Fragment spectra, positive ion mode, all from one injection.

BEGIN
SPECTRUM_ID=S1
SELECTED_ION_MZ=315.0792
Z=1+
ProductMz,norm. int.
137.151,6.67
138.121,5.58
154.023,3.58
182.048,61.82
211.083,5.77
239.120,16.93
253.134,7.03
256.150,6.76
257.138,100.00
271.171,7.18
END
Composition C10H16N2NaO8+; not identified further. This scan alone may not settle the call. Some main peaks are unassigned, so the spectrum may be mixed. RT 169 s.

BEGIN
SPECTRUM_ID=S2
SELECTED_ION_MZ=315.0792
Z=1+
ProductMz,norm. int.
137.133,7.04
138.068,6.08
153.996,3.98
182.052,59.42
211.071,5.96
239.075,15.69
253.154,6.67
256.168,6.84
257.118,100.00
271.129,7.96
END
Composition C10H16N2NaO8+; not identified further. This scan alone may not settle the call. Some main peaks are unassigned, so the spectrum may be mixed. RT 170 s.

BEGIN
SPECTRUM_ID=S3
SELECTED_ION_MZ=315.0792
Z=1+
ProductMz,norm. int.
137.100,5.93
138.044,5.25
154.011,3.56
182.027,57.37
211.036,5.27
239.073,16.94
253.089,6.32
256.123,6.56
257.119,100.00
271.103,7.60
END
Tentative composition C10H16N2NaO8+. This scan alone may not settle the call. Some main peaks are unassigned, so the spectrum may be mixed. RT 171 s.

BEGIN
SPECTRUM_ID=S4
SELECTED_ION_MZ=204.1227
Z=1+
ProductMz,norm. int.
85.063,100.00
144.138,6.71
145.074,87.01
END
Tentative composition C9H18NO4+. This scan alone may not settle the call. Some main peaks are unassigned, so the spectrum may be mixed. RT 171 s.

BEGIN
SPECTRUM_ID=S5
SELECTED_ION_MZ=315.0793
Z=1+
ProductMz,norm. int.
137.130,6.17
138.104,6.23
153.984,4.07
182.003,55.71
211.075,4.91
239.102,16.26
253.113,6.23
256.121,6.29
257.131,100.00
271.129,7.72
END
Tentative composition C10H16N2NaO8+. This scan alone may not settle the call. Some main peaks are unassigned, so the spectrum may be mixed. RT 172 s.

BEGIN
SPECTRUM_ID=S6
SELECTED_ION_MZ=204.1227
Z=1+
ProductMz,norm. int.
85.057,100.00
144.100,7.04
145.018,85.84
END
Tentative composition C9H18NO4+. This scan alone may not settle the call. Some main peaks are unassigned, so the spectrum may be mixed. RT 172 s.

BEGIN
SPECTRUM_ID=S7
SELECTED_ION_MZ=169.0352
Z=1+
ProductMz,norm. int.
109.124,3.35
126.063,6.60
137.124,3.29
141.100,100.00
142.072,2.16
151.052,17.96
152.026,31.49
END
Tentative composition C5H5N4O3+. This scan alone may not settle the call. Some main peaks are unassigned, so the spectrum may be mixed. RT 172 s.

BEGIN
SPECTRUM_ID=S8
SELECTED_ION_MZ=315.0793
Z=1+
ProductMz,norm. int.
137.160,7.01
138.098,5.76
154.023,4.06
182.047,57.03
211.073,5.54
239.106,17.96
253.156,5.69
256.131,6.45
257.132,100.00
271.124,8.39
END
Tentative composition C10H16N2NaO8+. Some main peaks are unassigned, so the spectrum may be mixed. RT 173 s.

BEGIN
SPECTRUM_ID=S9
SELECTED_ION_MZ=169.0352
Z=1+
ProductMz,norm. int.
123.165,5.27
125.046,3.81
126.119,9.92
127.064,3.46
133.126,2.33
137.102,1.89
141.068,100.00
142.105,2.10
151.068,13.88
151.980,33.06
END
Tentative composition C5H5N4O3+. This scan alone may not settle the call. Some main peaks are unassigned, so the spectrum may be mixed. RT 173 s.

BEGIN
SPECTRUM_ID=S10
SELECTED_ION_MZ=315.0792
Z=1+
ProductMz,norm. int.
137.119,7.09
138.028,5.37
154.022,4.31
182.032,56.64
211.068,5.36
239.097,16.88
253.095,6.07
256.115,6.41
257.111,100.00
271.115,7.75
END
Tentative composition C10H16N2NaO8+. This scan alone may not settle the call. Some main peaks are unassigned, so the spectrum may be mixed. RT 174 s.

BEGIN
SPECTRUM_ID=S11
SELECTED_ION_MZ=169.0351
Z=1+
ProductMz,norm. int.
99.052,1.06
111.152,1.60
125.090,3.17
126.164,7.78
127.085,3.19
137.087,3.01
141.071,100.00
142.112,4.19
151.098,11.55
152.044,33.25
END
Tentative composition C5H5N4O3+. This scan alone may not settle the call. Some main peaks are unassigned, so the spectrum may be mixed. RT 174 s.

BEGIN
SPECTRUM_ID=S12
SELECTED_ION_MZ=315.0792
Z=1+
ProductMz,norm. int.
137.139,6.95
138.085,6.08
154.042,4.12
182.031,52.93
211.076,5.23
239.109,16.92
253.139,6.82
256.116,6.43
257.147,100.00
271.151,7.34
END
Tentative composition C10H16N2NaO8+. This scan alone may not settle the call. Some main peaks are unassigned, so the spectrum may be mixed. RT 175 s.

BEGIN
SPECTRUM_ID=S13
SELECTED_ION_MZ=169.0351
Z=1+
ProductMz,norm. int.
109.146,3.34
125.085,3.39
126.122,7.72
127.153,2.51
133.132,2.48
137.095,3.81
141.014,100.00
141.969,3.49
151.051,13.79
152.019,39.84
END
Tentative composition C5H5N4O3+. This scan alone may not settle the call. Some main peaks are unassigned, so the spectrum may be mixed. RT 175 s.

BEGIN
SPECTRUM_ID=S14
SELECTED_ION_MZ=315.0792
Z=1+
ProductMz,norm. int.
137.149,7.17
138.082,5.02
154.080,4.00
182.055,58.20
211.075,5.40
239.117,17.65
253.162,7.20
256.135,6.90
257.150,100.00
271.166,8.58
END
Tentative composition C10H16N2NaO8+. This scan alone may not settle the call. Some main peaks are unassigned, so the spectrum may be mixed. RT 176 s.

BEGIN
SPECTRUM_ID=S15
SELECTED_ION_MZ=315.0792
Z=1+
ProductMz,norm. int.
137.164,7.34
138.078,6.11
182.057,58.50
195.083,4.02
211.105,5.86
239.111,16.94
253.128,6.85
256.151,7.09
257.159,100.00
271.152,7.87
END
Tentative composition C10H16N2NaO8+. This scan alone may not settle the call. Some main peaks are unassigned, so the spectrum may be mixed. RT 177 s.

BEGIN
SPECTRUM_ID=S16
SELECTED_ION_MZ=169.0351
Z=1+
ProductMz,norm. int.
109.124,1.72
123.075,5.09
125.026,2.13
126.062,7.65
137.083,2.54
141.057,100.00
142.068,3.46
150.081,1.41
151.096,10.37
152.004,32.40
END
Tentative composition C5H5N4O3+. This scan alone may not settle the call. Some main peaks are unassigned, so the spectrum may be mixed. RT 177 s.

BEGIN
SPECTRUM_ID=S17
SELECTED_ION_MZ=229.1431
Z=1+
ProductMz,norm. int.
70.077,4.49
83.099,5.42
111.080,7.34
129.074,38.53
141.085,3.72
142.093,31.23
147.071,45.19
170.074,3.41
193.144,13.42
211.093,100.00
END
Composition C12H21O4+; not identified further. This scan alone may not settle the call. Some main peaks are unassigned, so the spectrum may be mixed. RT 177 s.

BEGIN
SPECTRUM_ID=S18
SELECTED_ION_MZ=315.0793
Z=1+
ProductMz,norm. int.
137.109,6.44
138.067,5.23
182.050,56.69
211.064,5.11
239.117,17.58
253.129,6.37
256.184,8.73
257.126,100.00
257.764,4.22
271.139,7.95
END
Tentative composition C10H16N2NaO8+. This scan alone may not settle the call. Some main peaks are unassigned, so the spectrum may be mixed. RT 178 s.

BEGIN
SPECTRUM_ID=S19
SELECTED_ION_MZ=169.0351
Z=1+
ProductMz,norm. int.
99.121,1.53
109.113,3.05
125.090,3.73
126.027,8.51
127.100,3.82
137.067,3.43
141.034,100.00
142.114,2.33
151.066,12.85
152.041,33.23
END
Tentative composition C5H5N4O3+. This scan alone may not settle the call. Some main peaks are unassigned, so the spectrum may be mixed. RT 178 s.

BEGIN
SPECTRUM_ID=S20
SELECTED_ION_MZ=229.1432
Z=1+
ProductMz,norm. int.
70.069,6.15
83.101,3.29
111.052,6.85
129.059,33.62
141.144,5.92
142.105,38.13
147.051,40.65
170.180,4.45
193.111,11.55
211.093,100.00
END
Tentative composition C12H21O4+. This scan alone may not settle the call. Some main peaks are unassigned, so the spectrum may be mixed. RT 178 s.

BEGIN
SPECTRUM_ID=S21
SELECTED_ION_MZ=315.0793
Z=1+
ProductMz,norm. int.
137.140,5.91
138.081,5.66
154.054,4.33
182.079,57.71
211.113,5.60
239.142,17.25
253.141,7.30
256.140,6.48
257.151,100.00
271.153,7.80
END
Tentative composition C10H16N2NaO8+. This scan alone may not settle the call. Some main peaks are unassigned, so the spectrum may be mixed. RT 179 s.

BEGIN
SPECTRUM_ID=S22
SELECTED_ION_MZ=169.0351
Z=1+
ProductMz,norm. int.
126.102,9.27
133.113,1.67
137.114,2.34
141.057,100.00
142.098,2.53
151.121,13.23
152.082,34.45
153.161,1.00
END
Tentative composition C5H5N4O3+. This scan alone may not settle the call. Some main peaks are unassigned, so the spectrum may be mixed. RT 179 s.

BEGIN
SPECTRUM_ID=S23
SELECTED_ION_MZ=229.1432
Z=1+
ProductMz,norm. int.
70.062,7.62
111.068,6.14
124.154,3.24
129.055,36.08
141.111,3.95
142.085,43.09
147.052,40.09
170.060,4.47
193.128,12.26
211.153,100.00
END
Composition C12H21O4+; not identified further. This scan alone may not settle the call. Some main peaks are unassigned, so the spectrum may be mixed. RT 179 s.

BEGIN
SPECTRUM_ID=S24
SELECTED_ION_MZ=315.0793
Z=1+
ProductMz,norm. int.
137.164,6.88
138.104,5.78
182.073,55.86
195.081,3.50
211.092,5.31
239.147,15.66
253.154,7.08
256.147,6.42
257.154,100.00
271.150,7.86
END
Tentative composition C10H16N2NaO8+. This scan alone may not settle the call. Some main peaks are unassigned, so the spectrum may be mixed. RT 180 s.

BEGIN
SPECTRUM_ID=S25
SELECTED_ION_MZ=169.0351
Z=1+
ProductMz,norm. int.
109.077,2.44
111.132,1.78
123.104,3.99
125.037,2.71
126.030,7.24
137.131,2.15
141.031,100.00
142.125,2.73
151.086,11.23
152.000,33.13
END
Tentative composition C5H5N4O3+. This scan alone may not settle the call. RT 180 s.

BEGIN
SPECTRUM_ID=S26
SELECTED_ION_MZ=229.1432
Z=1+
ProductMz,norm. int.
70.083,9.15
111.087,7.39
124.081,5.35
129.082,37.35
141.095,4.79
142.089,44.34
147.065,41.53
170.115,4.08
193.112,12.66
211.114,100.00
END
Tentative composition C12H21O4+. This scan alone may not settle the call. Some main peaks are unassigned, so the spectrum may be mixed. RT 180 s.

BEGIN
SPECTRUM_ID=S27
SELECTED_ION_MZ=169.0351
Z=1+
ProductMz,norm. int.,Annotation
109.145,2.55,
111.130,1.51,
125.115,2.47,
126.044,7.72,
127.099,2.23,
137.177,2.63,
141.041,100.00,C4H5N4O2+ loss of CO
142.012,2.53,
151.098,10.63,
152.031,38.84,
END
[M+H]+ of C5H4N4O3, probably Uric acid, O=c1[nH]c(=O)c2[nH]c(O)nc2[nH]1. This scan alone may not settle the call. RT 181 s.
Ranked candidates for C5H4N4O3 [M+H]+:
Uric acid, O=c1[nH]c(=O)c2[nH]c(O)nc2[nH]1 (0.72)
other (0.28)

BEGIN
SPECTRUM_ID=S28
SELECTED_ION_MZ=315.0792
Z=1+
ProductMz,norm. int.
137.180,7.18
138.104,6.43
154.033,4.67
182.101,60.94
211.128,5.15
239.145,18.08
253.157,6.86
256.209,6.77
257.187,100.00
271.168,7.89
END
Tentative composition C10H16N2NaO8+. This scan alone may not settle the call. Some main peaks are unassigned, so the spectrum may be mixed. RT 181 s.

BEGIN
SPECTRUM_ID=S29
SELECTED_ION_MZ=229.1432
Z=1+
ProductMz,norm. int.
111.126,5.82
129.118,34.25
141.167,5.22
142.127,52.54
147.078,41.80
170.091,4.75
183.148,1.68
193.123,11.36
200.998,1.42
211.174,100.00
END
Tentative composition C12H21O4+. This scan alone may not settle the call. Some main peaks are unassigned, so the spectrum may be mixed. RT 181 s.

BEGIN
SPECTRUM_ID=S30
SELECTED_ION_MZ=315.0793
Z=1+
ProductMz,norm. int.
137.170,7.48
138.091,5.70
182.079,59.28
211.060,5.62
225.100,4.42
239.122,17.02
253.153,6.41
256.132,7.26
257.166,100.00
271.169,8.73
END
Tentative composition C10H16N2NaO8+. This scan alone may not settle the call. Some main peaks are unassigned, so the spectrum may be mixed. RT 182 s.

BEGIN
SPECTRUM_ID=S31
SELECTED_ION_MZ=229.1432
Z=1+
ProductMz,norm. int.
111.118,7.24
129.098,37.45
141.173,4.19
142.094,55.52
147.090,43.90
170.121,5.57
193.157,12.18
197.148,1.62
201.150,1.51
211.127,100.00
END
Tentative composition C12H21O4+. This scan alone may not settle the call. Some main peaks are unassigned, so the spectrum may be mixed. RT 182 s.

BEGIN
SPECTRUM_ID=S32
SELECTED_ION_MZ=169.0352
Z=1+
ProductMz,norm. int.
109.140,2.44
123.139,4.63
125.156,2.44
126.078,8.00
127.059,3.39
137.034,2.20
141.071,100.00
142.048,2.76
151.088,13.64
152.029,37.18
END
Tentative composition C5H5N4O3+. This scan alone may not settle the call. Some main peaks are unassigned, so the spectrum may be mixed. RT 183 s.

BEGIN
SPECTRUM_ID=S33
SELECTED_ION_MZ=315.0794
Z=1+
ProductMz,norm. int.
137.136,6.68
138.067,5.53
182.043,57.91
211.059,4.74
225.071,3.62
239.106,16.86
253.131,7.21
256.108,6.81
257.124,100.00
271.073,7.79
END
Tentative composition C10H16N2NaO8+. Some main peaks are unassigned, so the spectrum may be mixed. RT 183 s.

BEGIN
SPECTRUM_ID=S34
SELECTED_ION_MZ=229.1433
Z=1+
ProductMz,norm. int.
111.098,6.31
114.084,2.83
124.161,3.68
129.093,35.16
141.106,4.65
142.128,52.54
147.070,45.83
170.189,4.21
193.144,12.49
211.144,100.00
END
Tentative composition C12H21O4+. This scan alone may not settle the call. Some main peaks are unassigned, so the spectrum may be mixed. RT 183 s.

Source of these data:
Species: Homo sapiens
MS platform: LTQ Orbitrap Velos (Thermo Scientific)
Preparation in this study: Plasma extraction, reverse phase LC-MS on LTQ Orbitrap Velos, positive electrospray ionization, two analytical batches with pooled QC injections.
Sample: material: maternal plasma
Dataset: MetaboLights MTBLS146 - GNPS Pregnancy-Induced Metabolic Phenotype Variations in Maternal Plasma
